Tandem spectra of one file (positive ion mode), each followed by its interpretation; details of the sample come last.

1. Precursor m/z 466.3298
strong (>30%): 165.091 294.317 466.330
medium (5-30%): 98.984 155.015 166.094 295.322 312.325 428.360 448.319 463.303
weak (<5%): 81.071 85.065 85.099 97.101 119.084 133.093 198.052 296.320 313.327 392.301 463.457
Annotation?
Composition C23H49NO6P+; not identified further. Elutes at 5.8 min.

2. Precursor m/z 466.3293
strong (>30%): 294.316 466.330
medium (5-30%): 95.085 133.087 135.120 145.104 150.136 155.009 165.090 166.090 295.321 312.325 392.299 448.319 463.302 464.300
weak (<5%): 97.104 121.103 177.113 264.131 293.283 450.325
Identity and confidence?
Composition C23H49NO6P+; not identified further. Elutes at 5.8 min.

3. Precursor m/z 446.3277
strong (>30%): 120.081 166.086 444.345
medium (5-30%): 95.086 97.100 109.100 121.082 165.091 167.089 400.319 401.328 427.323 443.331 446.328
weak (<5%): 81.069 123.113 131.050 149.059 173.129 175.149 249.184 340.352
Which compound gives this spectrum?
Composition C27H44NO4+; not identified further. Estimated probability 0.99. Elutes at 5.8 min.
Fragment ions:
- m/z 446.328 C27H44NO4+ (precursor)
- m/z 400.319 C26H42NO2+ (loss of CH2O2)
- m/z 249.184 C16H25O2+
- m/z 166.086 C9H12NO2+
- m/z 165.091 C10H13O2+
- m/z 149.059 C9H9O2+
- m/z 120.081 C8H10N+
- m/z 109.100 C8H13+
- m/z 95.086 C7H11+
- m/z 81.069 C6H9+

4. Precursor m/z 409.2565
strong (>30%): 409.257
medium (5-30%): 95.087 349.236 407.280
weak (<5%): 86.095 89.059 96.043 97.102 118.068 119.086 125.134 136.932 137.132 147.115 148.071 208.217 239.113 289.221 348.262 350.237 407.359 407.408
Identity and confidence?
Small ions: 137.132 C10H17+, 119.086 C9H11+. Formula: undetermined. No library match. Elutes at 5.8 min.

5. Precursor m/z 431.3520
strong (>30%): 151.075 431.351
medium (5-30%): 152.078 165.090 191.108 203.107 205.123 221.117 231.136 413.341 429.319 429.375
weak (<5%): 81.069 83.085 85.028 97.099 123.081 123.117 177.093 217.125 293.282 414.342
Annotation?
Likely formula C28H46O3 ([M+H]+, ion C28H47O3+). Likely class: Prenol lipids. Estimated probability 0.84. Elutes at 5.8 min.
Chance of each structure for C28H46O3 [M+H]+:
- Cc1c(O)cc2c(c1C)OC(C)(C(=O)CCC(C)CCCC(C)CCCC(C)C)CC2 (in silico): 0.08
- Cc1c(O)cc2c(c1C)OC(C)(CCCC(C)CCCC(C)CCCC(C)C)CC2=O: 0.04
- none of these: 0.88
Fragment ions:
- m/z 431.351 C28H47O3+ (precursor)
- m/z 413.341 C28H45O2+ (loss of H2O)
- m/z 221.117 C13H17O3+
- m/z 165.090 C10H13O2+
- m/z 151.075 C9H11O2+
- m/z 85.028 C4H5O2+
- m/z 83.085 C6H11+

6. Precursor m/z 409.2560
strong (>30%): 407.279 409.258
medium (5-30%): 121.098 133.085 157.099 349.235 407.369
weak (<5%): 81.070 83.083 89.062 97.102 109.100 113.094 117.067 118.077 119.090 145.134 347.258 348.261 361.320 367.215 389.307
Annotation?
Mass differences fit C2H4O2 to 349.235. Small ions: 133.085 C6H13O3+, 81.070 C6H9+. Often a marker: 133.085 (polyethylene glycol unit); isomers are possible. Formula: undetermined. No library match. Elutes at 5.9 min.

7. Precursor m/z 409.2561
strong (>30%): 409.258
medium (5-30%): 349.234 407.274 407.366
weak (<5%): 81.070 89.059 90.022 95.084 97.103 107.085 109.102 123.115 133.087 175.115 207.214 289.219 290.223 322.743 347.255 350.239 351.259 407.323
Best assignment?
Mass differences fit C2H4O2 to 349.234. Small ions: 107.085 C8H11+, 81.070 C6H9+. Formula: undetermined. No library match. Elutes at 5.9 min.

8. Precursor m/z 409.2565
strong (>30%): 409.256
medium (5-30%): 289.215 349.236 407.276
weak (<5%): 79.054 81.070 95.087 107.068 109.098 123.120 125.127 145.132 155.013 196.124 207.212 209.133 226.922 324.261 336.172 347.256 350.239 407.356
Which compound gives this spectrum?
Best ion formula, uncertain: C21H38NaO6+. Estimated probability 0.55. Elutes at 5.9 min.
Fragment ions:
- m/z 409.256 C21H38NaO6+ (precursor)
- m/z 349.236 C21H33O4+ (loss of H5NaO2)
- m/z 289.215 C19H29O2+
- m/z 209.133 C16H17+
- m/z 81.070 C6H9+
- m/z 79.054 C6H7+

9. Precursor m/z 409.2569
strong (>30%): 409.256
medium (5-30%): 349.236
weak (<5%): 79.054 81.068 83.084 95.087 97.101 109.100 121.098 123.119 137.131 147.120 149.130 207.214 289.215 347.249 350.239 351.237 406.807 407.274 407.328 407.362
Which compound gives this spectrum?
Likely formula C21H38O6 ([M+Na]+, ion C21H38NaO6+). This scan alone may not settle the call. Estimated probability 0.77. Elutes at 5.9 min.
Fragment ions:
- m/z 409.256 C21H38NaO6+ (precursor)
- m/z 349.236 C21H33O4+ (loss of H5NaO2)
- m/z 289.215 C19H29O2+
- m/z 109.100 C8H13+
- m/z 97.101 C7H13+
- m/z 83.084 C6H11+
- m/z 79.054 C6H7+

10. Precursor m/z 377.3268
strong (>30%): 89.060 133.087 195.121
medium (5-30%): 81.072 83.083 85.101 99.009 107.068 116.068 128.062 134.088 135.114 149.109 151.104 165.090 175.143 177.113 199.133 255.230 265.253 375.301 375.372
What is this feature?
Composition C21H45O5+; not identified further. This scan alone may not settle the call. Elutes at 6.2 min.

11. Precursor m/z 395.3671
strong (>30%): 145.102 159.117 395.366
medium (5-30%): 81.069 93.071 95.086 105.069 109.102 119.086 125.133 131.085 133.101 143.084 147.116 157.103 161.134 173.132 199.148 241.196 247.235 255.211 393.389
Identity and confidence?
Best ion formula, uncertain: C29H47+. Likely class: Steroids and steroid derivatives. Estimated probability 0.88. Elutes at 6.2 min.
Chance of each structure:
- Ikshusterol, CCC(CCC(C)C1CCC2C3C(O)C=C4CC(O)CCC4(C)C3CCC12C)C(C)C as [M+H-2H2O]+: 0.19
- Stigmast-4-ene-3,6-diol, CCC(CCC(C)C1CCC2C3CC(O)C4=CC(O)CCC4(C)C3CCC12C)C(C)C as [M+H-2H2O]+: 0.04
- CCC(CCC(C)C1CCC2C3C=CC4=CC=CCC4(C)C3CCC12C)C(C)C as [M+H]+: 0.04
- none of these: 0.73
Fragment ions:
- m/z 395.366 C29H47+ (precursor)
- m/z 255.211 C19H27+
- m/z 199.148 C15H19+
- m/z 173.132 C13H17+
- m/z 159.117 C12H15+
- m/z 147.116 C11H15+
- m/z 143.084 C11H11+
- m/z 133.101 C10H13+
- m/z 131.085 C10H11+
- m/z 125.133 C9H17+
- m/z 119.086 C9H11+
- m/z 109.102 C8H13+
- m/z 95.086 C7H11+
- m/z 93.071 C7H9+
- m/z 81.069 C6H9+

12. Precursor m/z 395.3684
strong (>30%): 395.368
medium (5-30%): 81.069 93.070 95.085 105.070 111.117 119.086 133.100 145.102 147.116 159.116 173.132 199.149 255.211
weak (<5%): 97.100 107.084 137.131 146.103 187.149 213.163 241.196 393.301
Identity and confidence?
Best ion formula, uncertain: C29H47+. Likely class: Steroids and steroid derivatives. Estimated probability 0.88. Elutes at 6.3 min.
Chance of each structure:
- Ikshusterol, CCC(CCC(C)C1CCC2C3C(O)C=C4CC(O)CCC4(C)C3CCC12C)C(C)C as [M+H-2H2O]+: 0.19
- Stigmast-4-ene-3,6-diol, CCC(CCC(C)C1CCC2C3CC(O)C4=CC(O)CCC4(C)C3CCC12C)C(C)C as [M+H-2H2O]+: 0.04
- CCC(CCC(C)C1CCC2C3C=CC4=CC=CCC4(C)C3CCC12C)C(C)C as [M+H]+: 0.04
- none of these: 0.73
Fragment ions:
- m/z 395.368 C29H47+ (precursor)
- m/z 255.211 C19H27+
- m/z 213.163 C16H21+
- m/z 173.132 C13H17+
- m/z 159.116 C12H15+
- m/z 147.116 C11H15+
- m/z 145.102 C11H13+
- m/z 137.131 C10H17+
- m/z 133.100 C10H13+
- m/z 119.086 C9H11+
- m/z 111.117 C8H15+
- m/z 105.070 C8H9+
- m/z 95.085 C7H11+
- m/z 93.070 C7H9+
- m/z 81.069 C6H9+

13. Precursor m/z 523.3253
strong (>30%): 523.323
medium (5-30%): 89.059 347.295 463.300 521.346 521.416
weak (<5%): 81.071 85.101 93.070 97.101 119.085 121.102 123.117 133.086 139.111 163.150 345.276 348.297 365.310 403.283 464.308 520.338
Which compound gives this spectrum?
Best ion formula, uncertain: C27H48NaO8+. This scan alone may not settle the call. Elutes at 6.3 min.

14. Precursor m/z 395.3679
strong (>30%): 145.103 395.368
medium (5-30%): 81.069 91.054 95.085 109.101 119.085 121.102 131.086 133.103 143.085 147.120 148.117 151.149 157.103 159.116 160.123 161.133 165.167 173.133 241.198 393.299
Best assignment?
Best ion formula, uncertain: C29H47+. Elutes at 6.3 min.

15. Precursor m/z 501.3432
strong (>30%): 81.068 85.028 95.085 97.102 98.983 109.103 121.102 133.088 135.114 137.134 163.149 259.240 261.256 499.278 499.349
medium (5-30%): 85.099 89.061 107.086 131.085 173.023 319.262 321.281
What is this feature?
Best ion formula, uncertain: C27H49O8+. This scan alone may not settle the call. Elutes at 6.3 min.

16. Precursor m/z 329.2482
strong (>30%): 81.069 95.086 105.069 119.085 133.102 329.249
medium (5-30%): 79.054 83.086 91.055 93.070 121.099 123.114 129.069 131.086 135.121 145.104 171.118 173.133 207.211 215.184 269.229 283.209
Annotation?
Small ions: 173.133 C13H17+, 129.069 C10H9+, 119.085 C9H11+, 93.070 C7H9+, 79.054 C6H7+. Formula: undetermined. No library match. Elutes at 6.3 min.

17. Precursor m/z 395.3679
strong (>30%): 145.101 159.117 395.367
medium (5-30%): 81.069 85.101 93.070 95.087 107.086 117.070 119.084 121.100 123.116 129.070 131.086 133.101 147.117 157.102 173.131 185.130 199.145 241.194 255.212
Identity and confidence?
Best ion formula, uncertain: C29H47+. Estimated probability 0.88. Elutes at 6.4 min.
Chance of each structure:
- Ikshusterol, CCC(CCC(C)C1CCC2C3C(O)C=C4CC(O)CCC4(C)C3CCC12C)C(C)C as [M+H-2H2O]+: 0.19
- Stigmast-4-ene-3,6-diol, CCC(CCC(C)C1CCC2C3CC(O)C4=CC(O)CCC4(C)C3CCC12C)C(C)C as [M+H-2H2O]+: 0.04
- CCC(CCC(C)C1CCC2C3C=CC4=CC=CCC4(C)C3CCC12C)C(C)C as [M+H]+: 0.04
- none of these: 0.73
Fragment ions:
- m/z 395.367 C29H47+ (precursor)
- m/z 241.194 C18H25+
- m/z 159.117 C12H15+
- m/z 147.117 C11H15+
- m/z 145.101 C11H13+
- m/z 133.101 C10H13+
- m/z 131.086 C10H11+
- m/z 129.070 C10H9+
- m/z 123.116 C9H15+
- m/z 121.100 C9H13+
- m/z 119.084 C9H11+
- m/z 117.070 C9H9+
- m/z 107.086 C8H11+
- m/z 93.070 C7H9+
- m/z 85.101 C6H13+
- m/z 81.069 C6H9+

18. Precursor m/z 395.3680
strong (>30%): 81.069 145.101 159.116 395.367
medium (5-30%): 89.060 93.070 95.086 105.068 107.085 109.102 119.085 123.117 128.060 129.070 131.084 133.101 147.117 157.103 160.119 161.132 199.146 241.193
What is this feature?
Best ion formula, uncertain: C29H47+. Estimated probability 0.88. Elutes at 6.4 min.
Chance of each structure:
- Ikshusterol, CCC(CCC(C)C1CCC2C3C(O)C=C4CC(O)CCC4(C)C3CCC12C)C(C)C as [M+H-2H2O]+: 0.19
- Stigmast-4-ene-3,6-diol, CCC(CCC(C)C1CCC2C3CC(O)C4=CC(O)CCC4(C)C3CCC12C)C(C)C as [M+H-2H2O]+: 0.04
- CCC(CCC(C)C1CCC2C3C=CC4=CC=CCC4(C)C3CCC12C)C(C)C as [M+H]+: 0.04
- none of these: 0.73
Fragment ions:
- m/z 395.367 C29H47+ (precursor)
- m/z 161.132 C12H17+
- m/z 159.116 C12H15+
- m/z 147.117 C11H15+
- m/z 145.101 C11H13+
- m/z 133.101 C10H13+
- m/z 129.070 C10H9+
- m/z 123.117 C9H15+
- m/z 119.085 C9H11+
- m/z 109.102 C8H13+
- m/z 107.085 C8H11+
- m/z 95.086 C7H11+
- m/z 93.070 C7H9+
- m/z 81.069 C6H9+

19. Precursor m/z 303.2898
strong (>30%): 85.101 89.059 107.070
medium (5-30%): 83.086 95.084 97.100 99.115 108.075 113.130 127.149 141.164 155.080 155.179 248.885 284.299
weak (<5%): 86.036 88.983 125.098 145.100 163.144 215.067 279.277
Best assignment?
Best ion formula, uncertain: C18H39O3+. This ion alone may not settle the call. Estimated probability 0.82. Elutes at 6.6 min.
Fragment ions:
- m/z 155.179 C11H23+
- m/z 141.164 C10H21+
- m/z 107.070 C4H11O3+
- m/z 85.101 C6H13+
- m/z 83.086 C6H11+

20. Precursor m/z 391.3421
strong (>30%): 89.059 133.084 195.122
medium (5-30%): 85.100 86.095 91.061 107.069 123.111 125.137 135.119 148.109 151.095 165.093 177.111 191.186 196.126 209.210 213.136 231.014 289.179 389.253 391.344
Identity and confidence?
Likely formula C22H46O5 ([M+H]+, ion C22H47O5+). This scan alone may not settle the call. Estimated probability 0.93. Elutes at 6.6 min.
Chance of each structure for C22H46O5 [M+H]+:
- 2-[2-[2-(2-tetradecoxyethoxy)ethoxy]ethoxy]ethanol, CCCCCCCCCCCCCCOCCOCCOCCOCCO: 0.43
- none of these: 0.57
Fragment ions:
- m/z 391.344 C22H47O5+ (precursor)
- m/z 195.122 C8H19O5+

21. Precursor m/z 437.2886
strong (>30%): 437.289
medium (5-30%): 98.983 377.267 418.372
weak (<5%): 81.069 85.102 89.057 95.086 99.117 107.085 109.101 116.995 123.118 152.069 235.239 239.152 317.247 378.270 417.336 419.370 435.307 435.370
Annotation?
Best ion formula, uncertain: C23H42NaO6+. This scan alone may not settle the call. Elutes at 6.6 min.

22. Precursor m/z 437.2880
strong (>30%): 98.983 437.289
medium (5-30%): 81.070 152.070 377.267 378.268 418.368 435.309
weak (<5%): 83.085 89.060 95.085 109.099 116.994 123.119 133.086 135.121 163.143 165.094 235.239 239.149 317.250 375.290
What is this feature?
Small ions: 152.070 C8H10NO2+, 95.085 C7H11+, 81.070 C6H9+. Formula: undetermined. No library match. Elutes at 6.6 min.

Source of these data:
Sample origin: Homo sapiens
Instrument: maXis
Extract: 90% ethanol
Method: RP C18 LC-MS/MS positive, maXis qTOF
Material: feces (swab extract)
Study: AMG 500 antibiotics 09222016
